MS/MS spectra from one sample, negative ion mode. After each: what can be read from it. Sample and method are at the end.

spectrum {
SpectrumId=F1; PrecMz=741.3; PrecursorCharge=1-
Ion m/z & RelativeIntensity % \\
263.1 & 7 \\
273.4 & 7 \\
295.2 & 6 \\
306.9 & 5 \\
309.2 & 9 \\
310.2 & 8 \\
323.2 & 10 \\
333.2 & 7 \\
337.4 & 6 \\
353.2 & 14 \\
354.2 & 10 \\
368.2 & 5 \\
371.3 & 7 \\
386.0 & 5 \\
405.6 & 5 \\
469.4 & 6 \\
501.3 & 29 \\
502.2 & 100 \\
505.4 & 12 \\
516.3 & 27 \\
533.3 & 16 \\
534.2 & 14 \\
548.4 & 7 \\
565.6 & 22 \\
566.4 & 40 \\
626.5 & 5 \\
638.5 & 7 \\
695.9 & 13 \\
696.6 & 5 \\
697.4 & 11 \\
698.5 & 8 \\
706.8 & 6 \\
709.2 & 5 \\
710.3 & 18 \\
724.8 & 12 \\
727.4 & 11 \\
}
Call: Best ion formula, uncertain: C38H41N6O6S2-. A better scan would help confirm this. RT = 81.2 min Energy setting: 35.

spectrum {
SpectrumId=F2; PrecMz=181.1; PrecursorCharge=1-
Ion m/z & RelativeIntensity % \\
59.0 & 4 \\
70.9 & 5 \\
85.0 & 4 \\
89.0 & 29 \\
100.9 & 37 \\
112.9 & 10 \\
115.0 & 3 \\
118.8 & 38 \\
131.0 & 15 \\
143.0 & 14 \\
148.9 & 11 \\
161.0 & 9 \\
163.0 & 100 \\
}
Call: Best ion formula, uncertain: C6H13O6-. A better scan would help confirm this. RT = 80.6 min Energy setting: 35.

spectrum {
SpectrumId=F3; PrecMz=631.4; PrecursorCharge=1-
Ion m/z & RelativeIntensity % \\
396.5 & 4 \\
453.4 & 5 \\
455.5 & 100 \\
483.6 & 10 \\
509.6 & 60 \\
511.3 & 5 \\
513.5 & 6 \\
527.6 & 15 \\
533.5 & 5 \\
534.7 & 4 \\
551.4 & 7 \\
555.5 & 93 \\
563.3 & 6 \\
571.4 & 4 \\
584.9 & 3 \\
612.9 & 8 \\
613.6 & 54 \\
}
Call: Best ion formula, uncertain: C36H55O9-. Another ion of the same compound would help confirm this. RT = 80.3 min Energy setting: 35.

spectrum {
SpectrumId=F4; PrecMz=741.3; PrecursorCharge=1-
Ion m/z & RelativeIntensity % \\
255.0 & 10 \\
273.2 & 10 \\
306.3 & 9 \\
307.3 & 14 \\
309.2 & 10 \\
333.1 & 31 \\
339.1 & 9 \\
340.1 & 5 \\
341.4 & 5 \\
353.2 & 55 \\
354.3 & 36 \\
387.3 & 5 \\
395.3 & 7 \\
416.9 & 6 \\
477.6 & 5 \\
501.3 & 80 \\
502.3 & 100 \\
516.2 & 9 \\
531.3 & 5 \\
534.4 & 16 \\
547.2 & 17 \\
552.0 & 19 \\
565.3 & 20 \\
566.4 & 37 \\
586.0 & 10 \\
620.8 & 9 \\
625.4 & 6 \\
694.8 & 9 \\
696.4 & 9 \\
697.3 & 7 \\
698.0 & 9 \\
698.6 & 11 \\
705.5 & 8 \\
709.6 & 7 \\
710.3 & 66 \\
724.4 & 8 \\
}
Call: Best ion formula, uncertain: C38H41N6O6S2-. A better scan would help confirm this. RT = 81.2 min Energy setting: 35.

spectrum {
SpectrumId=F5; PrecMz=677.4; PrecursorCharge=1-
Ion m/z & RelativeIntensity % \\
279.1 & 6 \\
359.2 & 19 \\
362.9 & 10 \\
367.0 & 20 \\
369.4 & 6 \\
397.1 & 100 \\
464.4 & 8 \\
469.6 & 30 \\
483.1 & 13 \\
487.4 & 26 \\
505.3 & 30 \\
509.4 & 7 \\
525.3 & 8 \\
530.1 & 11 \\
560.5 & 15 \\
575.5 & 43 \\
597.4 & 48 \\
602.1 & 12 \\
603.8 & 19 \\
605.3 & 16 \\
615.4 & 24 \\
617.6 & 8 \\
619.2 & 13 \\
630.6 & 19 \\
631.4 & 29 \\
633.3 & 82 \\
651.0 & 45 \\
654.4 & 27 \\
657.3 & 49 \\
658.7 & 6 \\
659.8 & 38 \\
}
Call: Best ion formula, uncertain: C37H57O11-. A better scan would help confirm this. RT = 80.3 min Energy setting: 35.

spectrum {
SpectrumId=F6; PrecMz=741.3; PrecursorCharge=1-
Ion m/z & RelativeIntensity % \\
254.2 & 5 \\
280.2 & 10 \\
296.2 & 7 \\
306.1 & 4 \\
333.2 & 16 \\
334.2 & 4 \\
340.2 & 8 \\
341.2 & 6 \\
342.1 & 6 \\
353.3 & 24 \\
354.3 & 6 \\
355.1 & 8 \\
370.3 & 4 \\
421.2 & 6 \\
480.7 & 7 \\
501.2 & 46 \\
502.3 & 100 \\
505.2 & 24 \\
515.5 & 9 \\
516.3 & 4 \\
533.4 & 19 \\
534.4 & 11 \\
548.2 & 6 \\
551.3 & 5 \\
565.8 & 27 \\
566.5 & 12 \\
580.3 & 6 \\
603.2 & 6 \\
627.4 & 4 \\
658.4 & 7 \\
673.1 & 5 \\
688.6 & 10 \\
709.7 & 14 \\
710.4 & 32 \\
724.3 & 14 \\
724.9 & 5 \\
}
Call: Best ion formula, uncertain: C38H41N6O6S2-. A better scan would help confirm this. RT = 81.3 min Energy setting: 35.

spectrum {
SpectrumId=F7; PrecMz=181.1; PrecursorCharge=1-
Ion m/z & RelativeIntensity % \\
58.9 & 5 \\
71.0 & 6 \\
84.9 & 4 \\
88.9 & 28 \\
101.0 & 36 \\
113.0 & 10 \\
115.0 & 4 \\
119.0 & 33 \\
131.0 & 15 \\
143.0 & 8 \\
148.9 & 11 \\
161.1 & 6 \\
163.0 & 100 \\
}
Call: Ion formula C6H13O6-; adduct and structure open. A better scan would help confirm this. RT = 81.1 min Energy setting: 35.

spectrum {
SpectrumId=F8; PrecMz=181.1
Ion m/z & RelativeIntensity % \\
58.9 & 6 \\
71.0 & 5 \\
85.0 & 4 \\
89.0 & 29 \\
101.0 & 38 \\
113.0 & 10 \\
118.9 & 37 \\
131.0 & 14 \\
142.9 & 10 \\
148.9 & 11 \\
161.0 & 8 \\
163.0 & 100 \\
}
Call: Best ion formula, uncertain: C6H13O6-. A better scan would help confirm this. RT = 80.4 min Energy setting: 35.

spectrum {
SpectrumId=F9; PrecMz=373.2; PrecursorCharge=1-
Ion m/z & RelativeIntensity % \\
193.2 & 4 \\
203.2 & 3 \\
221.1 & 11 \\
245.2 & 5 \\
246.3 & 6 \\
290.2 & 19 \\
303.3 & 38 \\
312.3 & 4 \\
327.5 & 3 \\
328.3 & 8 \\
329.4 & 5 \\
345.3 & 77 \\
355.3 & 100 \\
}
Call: Best ion formula, uncertain: C21H29N2O4-. A better scan would help confirm this. RT = 81.7 min Energy setting: 35.

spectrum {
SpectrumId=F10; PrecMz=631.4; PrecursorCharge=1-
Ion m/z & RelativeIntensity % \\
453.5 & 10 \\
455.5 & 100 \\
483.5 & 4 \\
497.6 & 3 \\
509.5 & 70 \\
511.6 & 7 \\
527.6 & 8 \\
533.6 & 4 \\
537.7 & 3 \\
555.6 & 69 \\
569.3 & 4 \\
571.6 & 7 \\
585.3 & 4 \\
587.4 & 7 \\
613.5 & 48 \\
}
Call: Best ion formula, uncertain: C36H55O9-. Another ion of the same compound would help confirm this. RT = 80.3 min Energy setting: 35.

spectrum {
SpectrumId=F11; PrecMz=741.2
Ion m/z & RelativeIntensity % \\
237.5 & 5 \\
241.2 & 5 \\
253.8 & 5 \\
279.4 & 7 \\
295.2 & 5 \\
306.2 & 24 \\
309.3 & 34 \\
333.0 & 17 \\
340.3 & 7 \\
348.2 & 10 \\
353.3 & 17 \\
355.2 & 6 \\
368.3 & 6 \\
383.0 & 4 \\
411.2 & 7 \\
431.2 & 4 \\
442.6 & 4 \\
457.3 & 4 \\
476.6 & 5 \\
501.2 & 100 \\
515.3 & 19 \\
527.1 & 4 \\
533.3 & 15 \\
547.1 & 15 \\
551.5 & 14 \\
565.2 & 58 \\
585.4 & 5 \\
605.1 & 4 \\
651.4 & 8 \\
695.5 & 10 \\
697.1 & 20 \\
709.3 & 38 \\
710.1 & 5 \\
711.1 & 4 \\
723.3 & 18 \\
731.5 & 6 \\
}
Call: [M-H]- of C38H42N6O6S2; best candidate, uncertain: CN(CCCn1nnc2cc(CNCC(O)c3ccc(O)c4[nH]c(=O)ccc34)ccc21)C1CCC(OC(=O)C(O)(c2cccs2)c2cccs2)CC1. A better scan would help confirm this. RT = 81.1 min Energy setting: 35.
Possible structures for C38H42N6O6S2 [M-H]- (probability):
- CN(CCCn1nnc2cc(CNCC(O)c3ccc(O)c4[nH]c(=O)ccc34)ccc21)C1CCC(OC(=O)C(O)(c2cccs2)c2cccs2)CC1, p=0.66
- not listed, p=0.34

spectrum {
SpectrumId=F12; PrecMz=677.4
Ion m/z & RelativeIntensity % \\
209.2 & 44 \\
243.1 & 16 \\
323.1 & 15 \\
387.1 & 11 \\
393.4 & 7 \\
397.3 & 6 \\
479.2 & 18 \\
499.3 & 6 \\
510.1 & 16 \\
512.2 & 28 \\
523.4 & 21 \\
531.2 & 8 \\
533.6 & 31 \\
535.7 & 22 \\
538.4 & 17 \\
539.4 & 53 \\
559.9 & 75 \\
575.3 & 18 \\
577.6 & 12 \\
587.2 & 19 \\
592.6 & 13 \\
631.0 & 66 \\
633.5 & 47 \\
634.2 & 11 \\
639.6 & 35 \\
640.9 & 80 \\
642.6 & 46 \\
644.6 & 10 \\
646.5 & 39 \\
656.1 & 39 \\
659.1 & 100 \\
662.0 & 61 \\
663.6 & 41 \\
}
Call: Best ion formula, uncertain: C37H57O11-. A better scan would help confirm this. RT = 80.3 min Energy setting: 35.

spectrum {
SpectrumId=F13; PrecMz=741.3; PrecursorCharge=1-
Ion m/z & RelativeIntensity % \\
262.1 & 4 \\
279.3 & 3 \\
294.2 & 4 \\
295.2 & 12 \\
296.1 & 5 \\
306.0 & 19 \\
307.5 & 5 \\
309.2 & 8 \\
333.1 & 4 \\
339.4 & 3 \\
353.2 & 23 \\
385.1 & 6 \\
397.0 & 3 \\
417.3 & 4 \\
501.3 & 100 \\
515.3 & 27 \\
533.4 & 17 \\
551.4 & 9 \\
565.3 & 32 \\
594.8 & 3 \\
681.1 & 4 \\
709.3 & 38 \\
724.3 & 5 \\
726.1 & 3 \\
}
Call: [M-H]- of C38H42N6O6S2; best candidate, uncertain: CN(CCCn1nnc2cc(CNCC(O)c3ccc(O)c4[nH]c(=O)ccc34)ccc21)C1CCC(OC(=O)C(O)(c2cccs2)c2cccs2)CC1. A better scan would help confirm this. RT = 81.2 min Energy setting: 35.
Possible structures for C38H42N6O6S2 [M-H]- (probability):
- CN(CCCn1nnc2cc(CNCC(O)c3ccc(O)c4[nH]c(=O)ccc34)ccc21)C1CCC(OC(=O)C(O)(c2cccs2)c2cccs2)CC1, p=0.66
- not listed, p=0.34

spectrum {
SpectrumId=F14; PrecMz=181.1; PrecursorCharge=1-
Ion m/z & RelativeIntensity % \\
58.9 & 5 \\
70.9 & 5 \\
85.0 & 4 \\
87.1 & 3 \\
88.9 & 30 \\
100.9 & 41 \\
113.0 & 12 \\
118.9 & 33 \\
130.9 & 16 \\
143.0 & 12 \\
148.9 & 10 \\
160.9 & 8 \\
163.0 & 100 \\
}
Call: Best ion formula, uncertain: C6H13O6-. A better scan would help confirm this. RT = 81.5 min Energy setting: 35.

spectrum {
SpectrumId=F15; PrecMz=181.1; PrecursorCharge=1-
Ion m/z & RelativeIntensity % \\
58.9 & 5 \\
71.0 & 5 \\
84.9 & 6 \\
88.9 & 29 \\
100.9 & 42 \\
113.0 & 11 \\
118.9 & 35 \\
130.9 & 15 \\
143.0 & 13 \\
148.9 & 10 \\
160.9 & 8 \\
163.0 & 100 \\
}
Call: Best ion formula, uncertain: C6H13O6-. A better scan would help confirm this. RT = 81.6 min Energy setting: 35.

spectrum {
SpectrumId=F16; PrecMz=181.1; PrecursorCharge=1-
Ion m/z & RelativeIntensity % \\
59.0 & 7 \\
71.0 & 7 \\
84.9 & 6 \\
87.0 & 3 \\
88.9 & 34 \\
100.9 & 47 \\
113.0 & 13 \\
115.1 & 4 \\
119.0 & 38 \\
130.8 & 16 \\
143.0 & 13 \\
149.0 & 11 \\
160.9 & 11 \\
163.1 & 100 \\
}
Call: Ion formula C6H13O6-; adduct and structure open. A better scan would help confirm this. RT = 81.0 min Energy setting: 35.

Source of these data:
Listed for the study as a whole: Petroselinum crispum, blank sample
Acquired on: LTQ-FT (Thermo Fisher Scientific)
Run details: treatment: cultivation shelf grown; tissue: root; cultivar: Paramount; organism: Petroselinum crispum
Study: LC-MS analysis of parsley
